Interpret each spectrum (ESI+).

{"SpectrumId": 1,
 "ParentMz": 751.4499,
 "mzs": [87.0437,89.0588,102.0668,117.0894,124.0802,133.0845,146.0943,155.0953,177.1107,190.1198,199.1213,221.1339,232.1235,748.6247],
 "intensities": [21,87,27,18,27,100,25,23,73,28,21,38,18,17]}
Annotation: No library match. No formula scored well. Small ions: 89.0588 C4H9O2+, 87.0437 C4H7O2+. RT 260 s.

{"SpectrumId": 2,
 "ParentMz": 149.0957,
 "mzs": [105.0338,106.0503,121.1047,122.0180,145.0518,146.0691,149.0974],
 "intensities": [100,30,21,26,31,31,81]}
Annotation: Likely formula C10H12O ([M+H]+, ion C10H13O+). RT 287 s.

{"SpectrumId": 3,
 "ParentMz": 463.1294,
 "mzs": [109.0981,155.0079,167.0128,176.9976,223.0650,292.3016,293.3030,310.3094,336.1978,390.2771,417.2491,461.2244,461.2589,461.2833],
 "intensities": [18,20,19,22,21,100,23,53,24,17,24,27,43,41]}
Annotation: Ion formula probably C23H22F3N2O3S+. A better scan would help confirm this. Some main peaks are unassigned, so the spectrum may be mixed. RT 412 s.

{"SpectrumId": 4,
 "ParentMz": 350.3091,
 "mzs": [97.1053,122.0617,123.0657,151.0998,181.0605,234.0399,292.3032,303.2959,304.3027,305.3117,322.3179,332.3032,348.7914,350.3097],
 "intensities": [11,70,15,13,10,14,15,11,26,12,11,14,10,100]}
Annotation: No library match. No formula scored well. Neutral losses: CH2O2 to 304.3027. RT 444 s.

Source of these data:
Sample origin: Homo sapiens
Mass spectrometer: impact
Preparation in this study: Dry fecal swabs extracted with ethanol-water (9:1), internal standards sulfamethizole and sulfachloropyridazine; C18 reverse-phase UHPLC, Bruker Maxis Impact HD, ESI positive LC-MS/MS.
This injection: extract: ethanol-water (9:1); method: C18 reverse phase, ESI positive, Maxis Impact HD; time: day 2; clinical group: healthy; material: feces
Project: Malawi Legume Study
